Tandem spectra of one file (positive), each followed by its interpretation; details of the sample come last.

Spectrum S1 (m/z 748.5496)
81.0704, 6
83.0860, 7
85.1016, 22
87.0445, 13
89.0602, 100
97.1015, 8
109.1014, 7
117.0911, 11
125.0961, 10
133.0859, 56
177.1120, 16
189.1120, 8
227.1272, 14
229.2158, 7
Fragments with one fitting formula: 117.0911 C6H13O2+, 109.1014 C8H13+, 97.1015 C7H13+, 89.0602 C4H9O2+, 87.0445 C4H7O2+, 85.1016 C6H13+, 83.0860 C6H11+, 81.0704 C6H9+. Formula candidates: C40H79NO9P+, score 0.36. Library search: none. RT 5.2 min.

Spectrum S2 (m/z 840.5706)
87.0445, 34 [C4H7O2+]
89.0601, 100 [C4H9O2+]
121.0648, 19 [C8H9O+]
131.0702, 12 [C6H11O3+]
133.0859, 72
147.0803, 14 [C10H11O+]
149.0959, 7
165.0908, 9 [C10H13O2+]
175.0962, 8 [C8H15O4+]
177.1121, 20 [C8H17O4+]
233.1896, 28 [C16H25O+]
277.2157, 30 [C18H29O2+]
278.2189, 7
840.5723, 7 [precursor]
C42H82NO15+; most likely C42H78O15 as [M+NH4]+. No structure assigned. Estimated probability 0.73. RT 5.2 min.
Ranked candidates for C42H78O15 [M+NH4]+: Triton X-100.14, CC(C)(C)CC(C)(C)c1ccc(OCCOCCOCCOCCOCCOCCOCCOCCOCCOCCOCCOCCOCCOCCO)cc1, p=0.30; CCCCCCCCc1ccc(OCCOCCOCCOCCOCCOCCOCCOCCOCCOCCOCCOCCOCCOCCO)cc1, p=0.15; something else, p=0.55

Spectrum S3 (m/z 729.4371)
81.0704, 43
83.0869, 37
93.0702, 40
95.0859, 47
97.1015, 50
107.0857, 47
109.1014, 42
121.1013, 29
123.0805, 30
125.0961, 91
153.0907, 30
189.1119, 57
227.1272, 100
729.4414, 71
Fragments with one fitting formula: 109.1014 C8H13+, 107.0857 C8H11+, 97.1015 C7H13+, 95.0859 C7H11+, 93.0702 C7H9+. No formula scored well. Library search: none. RT 5.2 min.

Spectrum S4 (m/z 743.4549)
81.0704, 17 [C6H9+]
83.0860, 18 [C6H11+]
93.0713, 16
95.0859, 18 [C7H11+]
97.1015, 39 [C7H13+]
107.0858, 26 [C8H11+]
109.1015, 20 [C8H13+]
125.0961, 63
189.1119, 54 [C9H17O4+]
193.1221, 17 [C12H17O2+]
227.1274, 100 [C12H19O4+]
293.2103, 16 [C18H29O3+]
397.2220, 21 [C21H33O7+]
415.2321, 23 [C21H35O8+]
Best ion formula, uncertain: C39H67O13+. This ion alone may not settle the call. Estimated probability 0.60. RT 5.2 min.

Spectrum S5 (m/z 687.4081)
81.0704, 30 [C6H9+]
85.1017, 24 [C6H13+]
89.0602, 100
93.0703, 29 [C7H9+]
95.0859, 34 [C7H11+]
97.1016, 21 [C7H13+]
107.0858, 42 [C8H11+]
109.1015, 34 [C8H13+]
121.1013, 24
125.0961, 42
133.0875, 48
189.1145, 22 [C12H15NO+•]
227.1308, 29 [C15H17NO+•]
255.1375, 51 [C17H19O2+]
Best ion formula, uncertain: C35H55N6O8+. The call may need more than this one scan. Estimated probability 0.63. RT 5.2 min.

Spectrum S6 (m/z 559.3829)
87.0446, 15 [C4H7O2+]
89.0602, 100 [C4H9O2+]
93.0703, 5 [C7H9+]
121.0649, 35 [C8H9O+]
133.0859, 63
147.0803, 14 [C10H11O+]
149.0961, 6
165.0909, 21 [C10H13O2+]
177.1122, 15 [C8H17O4+]
209.1169, 8 [C12H17O3+]
233.1897, 28 [C16H25O+]
234.1932, 5
277.2158, 33 [C18H29O2+]
278.2191, 7
[M+H]+ of C30H54O9; best candidate, uncertain: Anapoe-X-114, CC(C)(C)CC(C)(C)c1ccc(OCCOCCOCCOCCOCCOCCOCCOCCO)cc1. Likely class: Benzene and substituted derivatives. Estimated probability 0.67. RT 5.3 min.
Ranked candidates for C30H54O9 [M+H]+: Anapoe-X-114, CC(C)(C)CC(C)(C)c1ccc(OCCOCCOCCOCCOCCOCCOCCOCCO)cc1, p=0.67; something else, p=0.33

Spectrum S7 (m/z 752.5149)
87.0445, 28 [C4H7O2+]
89.0602, 100 [C4H9O2+]
121.0649, 18 [C8H9O+]
131.0703, 11 [C6H11O3+]
133.0859, 72
147.0803, 14 [C10H11O+]
165.0908, 11 [C10H13O2+]
175.0967, 7 [C8H15O4+]
177.1121, 21 [C8H17O4+]
233.1897, 26 [C16H25O+]
277.2158, 35 [C18H29O2+]
278.2193, 6
735.4888, 7 [C38H71O13+ loss of NH3]
752.5192, 9 [precursor]
[M+NH4]+ of C38H70O13; best candidate, uncertain: CC(C)(C)CC(C)(C)c1ccc(OCCOCCOCCOCCOCCOCCOCCOCCOCCOCCOCCOCCO)cc1. Estimated probability 0.59. RT 5.3 min.
Ranked candidates for C38H70O13 [M+NH4]+: CC(C)(C)CC(C)(C)c1ccc(OCCOCCOCCOCCOCCOCCOCCOCCOCCOCCOCCOCCO)cc1, p=0.59; CCCCCCCCc1ccc(OCCOCCOCCOCCOCCOCCOCCOCCOCCOCCOCCOCCO)cc1, p=0.08; something else, p=0.33

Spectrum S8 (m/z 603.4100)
87.0445, 18 [C4H7O2+]
89.0602, 100 [C4H9O2+]
121.0648, 28 [C8H9O+]
131.0703, 6 [C6H11O3+]
133.0859, 62
147.0802, 14 [C10H11O+]
149.0959, 6
165.0908, 15 [C10H13O2+]
177.1121, 15 [C8H17O4+]
209.1167, 5 [C12H17O3+]
233.1896, 26 [C16H25O+]
234.1929, 5
277.2157, 31 [C18H29O2+]
278.2192, 8
[M+H]+ of C32H58O10; best candidate, uncertain: Igepal CA, CC(C)(C)CC(C)(C)c1ccc(OCCOCCOCCOCCOCCOCCOCCOCCOCCO)cc1. Likely class: Benzene and substituted derivatives. Estimated probability 0.56. RT 5.3 min.
Ranked candidates for C32H58O10 [M+H]+: Igepal CA, CC(C)(C)CC(C)(C)c1ccc(OCCOCCOCCOCCOCCOCCOCCOCCOCCO)cc1, p=0.56; something else, p=0.44

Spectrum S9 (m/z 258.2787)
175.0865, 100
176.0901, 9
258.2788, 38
Best ion formula, uncertain: C16H36NO+. This scan alone may not settle the call. Some main peaks are unassigned, so the spectrum may be mixed. RT 5.2 min.

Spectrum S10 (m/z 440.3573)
85.1017, 21 [C6H13+]
89.0601, 100 [C4H9O2+]
90.0635, 5
133.0859, 52
177.1119, 17 [C8H17O4+]
229.2160, 9 [C14H29O2+]
283.1747, 15 [C12H27O7+]
423.3309, 19 [C22H47O7+ loss of NH3]
424.3345, 7
Tentatively CCCCCCCCCCOCCOCCOCCOCCOCCOCCO or a related isomer (C22H46O7, [M+NH4]+). Estimated probability 0.51. RT 5.2 min.
Ranked candidates for C22H46O7 [M+NH4]+: CCCCCCCCCCOCCOCCOCCOCCOCCOCCO, p=0.40; CC(C)CCCCCCCOCCOCCOCCOCCOCCOCCO, p=0.06; something else, p=0.54

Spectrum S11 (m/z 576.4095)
87.0445, 14 [C4H7O2+]
89.0601, 100 [C4H9O2+]
121.0648, 31 [C8H9O+]
133.0858, 77
147.0802, 15 [C10H11O+]
165.0907, 24 [C10H13O2+]
177.1120, 23 [C8H17O4+]
209.1167, 8 [C12H17O3+]
233.1895, 29 [C16H25O+]
277.2156, 40 [C18H29O2+]
278.2191, 10
447.2579, 15 [C22H39O9+]
559.3832, 23 [C30H55O9+ loss of NH3]
560.3870, 10
[M+NH4]+ of C30H54O9; best candidate, uncertain: Anapoe-X-114, CC(C)(C)CC(C)(C)c1ccc(OCCOCCOCCOCCOCCOCCOCCOCCO)cc1. Estimated probability 0.53. RT 5.3 min.
Ranked candidates for C30H54O9 [M+NH4]+: Anapoe-X-114, CC(C)(C)CC(C)(C)c1ccc(OCCOCCOCCOCCOCCOCCOCCOCCO)cc1, p=0.53; CCCCCCCCc1ccc(OCCOCCOCCOCCOCCOCCOCCOCCO)cc1, p=0.11; something else, p=0.36

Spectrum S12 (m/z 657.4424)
81.0704, 60 [C6H9+]
93.0703, 55 [C7H9+]
95.0860, 79 [C7H11+]
97.1016, 41 [C7H13+]
101.0601, 51 [C5H9O2+]
107.0858, 78 [C8H11+]
109.1014, 78 [C8H13+]
125.0961, 73
133.1012, 44
189.1146, 56
227.1308, 97
259.1690, 100 [C17H23O2+]
469.3333, 41
657.4486, 45 [precursor]
[M+H]+ of C32H64O13; best candidate, uncertain: CCCCCCCCCC(=O)OCCOCCOCCOCCOCCOCCOCCOCCOCCOCCOCCO. This scan alone may not settle the call. Estimated probability 0.60. RT 5.2 min.
Ranked candidates for C32H64O13 [M+H]+: CCCCCCCCCC(=O)OCCOCCOCCOCCOCCOCCOCCOCCOCCOCCOCCO, p=0.60; something else, p=0.40

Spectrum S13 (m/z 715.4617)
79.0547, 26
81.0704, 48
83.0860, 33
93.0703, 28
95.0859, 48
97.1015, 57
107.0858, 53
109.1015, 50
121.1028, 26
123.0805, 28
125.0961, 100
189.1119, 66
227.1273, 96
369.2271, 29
Formula candidates: C38H67O12+, score 0.72. If right, neutral C38H66O12, [M+H]+. Assuming C38H67O12+: fragments: 369.2271 C20H33O6+, 227.1273 C12H19O4+, 189.1119 C9H17O4+, 109.1015 C8H13+, 107.0858 C8H11+, 97.1015 C7H13+, 95.0859 C7H11+, 93.0703 C7H9+, 83.0860 C6H11+, 81.0704 C6H9+, 79.0547 C6H7+. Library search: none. RT 5.2 min.

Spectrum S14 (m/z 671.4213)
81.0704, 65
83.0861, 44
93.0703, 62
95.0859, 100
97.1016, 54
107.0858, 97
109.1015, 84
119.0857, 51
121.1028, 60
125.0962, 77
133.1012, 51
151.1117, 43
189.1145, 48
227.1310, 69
Fragments with one fitting formula: 151.1117 C10H15O+, 119.0857 C9H11+, 109.1015 C8H13+, 107.0858 C8H11+, 97.1016 C7H13+, 95.0859 C7H11+, 93.0703 C7H9+. No formula scored well. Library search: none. RT 5.2 min.

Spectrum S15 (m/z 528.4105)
85.1016, 22 [C6H13+]
87.0445, 5 [C4H7O2+]
89.0601, 100 [C4H9O2+]
90.0634, 4
117.0911, 6 [C6H13O2+]
133.0858, 53
134.0892, 4
177.1119, 17 [C8H17O4+]
229.2158, 7 [C14H29O2+]
273.2418, 5 [C16H33O3+]
371.2267, 5 [C16H35O9+]
511.3836, 8 [C26H55O9+ loss of NH3]
Tentatively CCCCCCCCCCOCCOCCOCCOCCOCCOCCOCCOCCO or a related isomer (C26H54O9, [M+NH4]+). Estimated probability 0.57. RT 5.2 min.
Ranked candidates for C26H54O9 [M+NH4]+: CCCCCCCCCCOCCOCCOCCOCCOCCOCCOCCOCCO, p=0.57; something else, p=0.43

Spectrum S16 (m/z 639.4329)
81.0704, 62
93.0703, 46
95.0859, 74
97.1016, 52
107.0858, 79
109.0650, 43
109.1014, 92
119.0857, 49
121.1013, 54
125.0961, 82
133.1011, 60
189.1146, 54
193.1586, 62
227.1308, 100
Fragments with one fitting formula: 119.0857 C9H11+, 109.1014 C8H13+, 109.0650 C7H9O+, 107.0858 C8H11+, 97.1016 C7H13+, 95.0859 C7H11+, 93.0703 C7H9+. Formula candidates: C33H59N4O8+, score 0.27; C31H64N2O9P+, score 0.12. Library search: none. RT 5.1 min.

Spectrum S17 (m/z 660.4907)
83.0860, 5 [C6H11+]
85.1017, 23 [C6H13+]
87.0445, 10 [C4H7O2+]
89.0602, 100 [C4H9O2+]
90.0634, 5
107.0858, 5 [C8H11+]
109.1014, 4 [C8H13+]
117.0911, 9 [C6H13O2+]
133.0859, 55
177.1120, 17 [C8H17O4+]
221.1378, 4 [C10H21O5+]
229.2161, 7 [C14H29O2+]
643.4651, 4
Tentatively CCCCCCCCCCOCCOCCOCCOCCOCCOCCOCCOCCOCCOCCOCCO or a related isomer (C32H66O12, [M+NH4]+). Estimated probability 0.57. RT 5.2 min.
Ranked candidates for C32H66O12 [M+NH4]+: CCCCCCCCCCOCCOCCOCCOCCOCCOCCOCCOCCOCCOCCOCCO, p=0.57; something else, p=0.43

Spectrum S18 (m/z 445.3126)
89.0601, 9 [C4H9O2+]
93.0702, 2 [C7H9+]
121.0648, 9 [C8H9O+]
133.0858, 7
147.0822, 2
165.0907, 6 [C10H13O2+]
209.1168, 2 [C12H17O3+]
233.1898, 2 [C16H25O+]
277.2154, 2
315.1796, 10
316.1828, 4
427.3055, 2
428.3079, 2
445.3128, 100 [precursor]
C22H46NaO7+; most likely C22H46O7 as [M+Na]+. No structure assigned. This ion alone may not settle the call. Estimated probability 0.93. RT 5.3 min.

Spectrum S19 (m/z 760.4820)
83.0860, 13 [C6H11+]
95.0859, 14 [C7H11+]
97.1015, 35 [C7H13+]
107.0858, 19 [C8H11+]
109.1015, 16 [C8H13+]
125.0961, 57
189.1119, 49 [C9H17O4+]
193.1221, 13 [C12H17O2+]
227.1275, 100 [C12H19O4+]
275.2003, 15 [C18H27O2+]
293.2105, 21 [C18H29O3+]
397.2214, 21 [C21H33O7+]
399.2373, 15 [C21H35O7+]
415.2318, 27 [C21H35O8+]
C39H70NO13+; most likely C39H66O13 as [M+NH4]+. No structure assigned. Estimated probability 0.87. RT 5.1 min.

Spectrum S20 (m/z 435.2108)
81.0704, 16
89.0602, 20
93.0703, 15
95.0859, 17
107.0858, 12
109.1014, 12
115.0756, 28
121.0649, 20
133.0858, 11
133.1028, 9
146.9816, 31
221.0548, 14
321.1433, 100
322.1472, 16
Fragments with one fitting formula: 121.0649 C8H9O+, 115.0756 C6H11O2+, 109.1014 C8H13+, 107.0858 C8H11+, 95.0859 C7H11+, 93.0703 C7H9+, 89.0602 C4H9O2+. No formula scored well. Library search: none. RT 5.2 min.

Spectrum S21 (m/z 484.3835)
85.1016, 24 [C6H13+]
89.0601, 100 [C4H9O2+]
90.0634, 5
117.0911, 5 [C6H13O2+]
133.0859, 55
177.1119, 16 [C8H17O4+]
229.2157, 7 [C14H29O2+]
273.2419, 5
327.2008, 9 [C14H31O8+]
467.3577, 14 [C24H51O8+ loss of NH3]
468.3617, 5
Tentatively CCCCCCCCCCOCCOCCOCCOCCOCCOCCOCCO or a related isomer (C24H50O8, [M+NH4]+). Likely class: Organooxygen compounds. Estimated probability 0.51. RT 5.3 min.
Ranked candidates for C24H50O8 [M+NH4]+: CCCCCCCCCCOCCOCCOCCOCCOCCOCCOCCO, p=0.51; something else, p=0.49

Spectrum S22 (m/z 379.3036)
83.0860, 4 [C6H11+]
85.1016, 24 [C6H13+]
89.0602, 100 [C4H9O2+]
90.0634, 5
100.1124, 11
109.1014, 4 [C8H13+]
133.0859, 46
177.1119, 7 [C8H17O4+]
239.1483, 10 [C10H23O6+]
254.2111, 14
Tentatively 2-[2-[2-[2-(2-decoxyethoxy)ethoxy]ethoxy]ethoxy]ethanol, CCCCCCCCCCOCCOCCOCCOCCOCCO or a related isomer (C20H42O6, [M+H]+). Likely class: Organooxygen compounds. Estimated probability 0.63. RT 5.2 min.
Ranked candidates for C20H42O6 [M+H]+: 2-[2-[2-[2-(2-decoxyethoxy)ethoxy]ethoxy]ethoxy]ethanol, CCCCCCCCCCOCCOCCOCCOCCOCCO, p=0.63; CCCCCCC(C)CCOCCOCCOCCOCCOCCO, p=0.06; something else, p=0.31

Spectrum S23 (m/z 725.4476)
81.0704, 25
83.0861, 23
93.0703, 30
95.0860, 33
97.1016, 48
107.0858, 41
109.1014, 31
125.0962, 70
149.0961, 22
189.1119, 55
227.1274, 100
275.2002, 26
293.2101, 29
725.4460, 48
Formula candidates: C39H65O12+, score 0.78; C40H61N4O8+, score 0.21. If right, neutral C39H64O12, [M+H]+. Assuming C39H65O12+: fragments: 275.2002 C18H27O2+, 227.1274 C12H19O4+, 189.1119 C9H17O4+, 109.1014 C8H13+, 107.0858 C8H11+, 97.1016 C7H13+, 95.0860 C7H11+, 93.0703 C7H9+, 83.0861 C6H11+, 81.0704 C6H9+. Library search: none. RT 5.2 min.

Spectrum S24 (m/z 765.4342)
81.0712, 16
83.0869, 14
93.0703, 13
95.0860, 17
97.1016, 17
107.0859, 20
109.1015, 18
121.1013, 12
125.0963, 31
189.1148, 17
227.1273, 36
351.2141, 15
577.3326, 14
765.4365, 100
Fragments with one fitting formula: 109.1015 C8H13+, 107.0859 C8H11+, 97.1016 C7H13+, 95.0860 C7H11+, 93.0703 C7H9+. No formula scored well. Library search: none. RT 5.2 min.

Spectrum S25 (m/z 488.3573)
89.0602, 100
121.0649, 58 [C8H9O+]
133.0859, 68
147.0803, 14 [C10H11O+]
165.0908, 46 [C10H13O2+]
177.1121, 19
209.1169, 15 [C12H17O3+]
233.1896, 27 [C16H25O+]
277.2158, 37
278.2193, 9
359.2058, 63 [C18H31O7+]
360.2090, 15
471.3310, 33 [C26H47O7+ loss of NH3]
472.3347, 14
[M+NH4]+ of C26H46O7; best candidate, uncertain: CC(C)(C)CC(C)(C)c1ccc(OCCOCCOCCOCCOCCOCCO)cc1. Estimated probability 0.62. RT 5.3 min.
Ranked candidates for C26H46O7 [M+NH4]+: CC(C)(C)CC(C)(C)c1ccc(OCCOCCOCCOCCOCCOCCO)cc1, p=0.62; something else, p=0.38

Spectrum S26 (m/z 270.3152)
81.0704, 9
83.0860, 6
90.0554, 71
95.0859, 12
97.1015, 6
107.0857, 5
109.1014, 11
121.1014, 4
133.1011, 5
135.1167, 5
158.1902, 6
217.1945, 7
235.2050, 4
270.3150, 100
Composition C18H40N+; not identified further. This scan alone may not settle the call. RT 5.2 min.

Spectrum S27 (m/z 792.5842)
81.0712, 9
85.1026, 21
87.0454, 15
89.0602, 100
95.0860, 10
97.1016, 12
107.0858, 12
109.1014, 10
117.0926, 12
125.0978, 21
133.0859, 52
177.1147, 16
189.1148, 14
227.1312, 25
Fragments with one fitting formula: 109.1014 C8H13+, 107.0858 C8H11+, 97.1016 C7H13+, 95.0860 C7H11+, 89.0602 C4H9O2+. No formula scored well. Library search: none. RT 5.2 min.

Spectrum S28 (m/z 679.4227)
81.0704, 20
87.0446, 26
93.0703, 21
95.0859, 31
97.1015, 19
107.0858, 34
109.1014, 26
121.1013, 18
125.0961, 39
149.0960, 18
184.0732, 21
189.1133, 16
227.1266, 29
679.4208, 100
Fragments with one fitting formula: 109.1014 C8H13+, 107.0858 C8H11+, 97.1015 C7H13+, 95.0859 C7H11+, 93.0703 C7H9+, 87.0446 C4H7O2+. No formula scored well. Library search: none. RT 5.2 min.

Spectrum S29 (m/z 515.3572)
87.0445, 10 [C4H7O2+]
89.0602, 100
93.0703, 6 [C7H9+]
121.0649, 49 [C8H9O+]
133.0859, 66
147.0803, 16 [C10H11O+]
165.0908, 32 [C10H13O2+]
177.1122, 17
209.1169, 13 [C12H17O3+]
233.1896, 28 [C16H25O+ (*CCOc1ccc(C(C)(C)CC(C)(C)C)cc1)]
234.1929, 5
277.2157, 35 [C18H29O2+ (*CCOCCOc1ccc(C(C)(C)CC(C)(C)C)cc1)]
278.2189, 8
403.2323, 10 [C20H35O8+ (*c1ccc(OCCOCCOCCOCCOCCOCCOCCO)cc1)]
Likely CC(C)(C)CC(C)(C)c1ccc(OCCOCCOCCOCCOCCOCCOCCO)cc1 (C28H50O8, [M+H]+). Estimated probability 0.71. RT 5.3 min.
Ranked candidates for C28H50O8 [M+H]+: CC(C)(C)CC(C)(C)c1ccc(OCCOCCOCCOCCOCCOCCOCCO)cc1, p=0.71; something else, p=0.29

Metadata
Listed for the study as a whole: Homo sapiens, environmental samples
Mass spectrometer: Orbitrap (Q-Exactive)
Preparation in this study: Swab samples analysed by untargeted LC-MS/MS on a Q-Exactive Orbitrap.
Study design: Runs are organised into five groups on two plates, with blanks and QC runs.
Material: swab
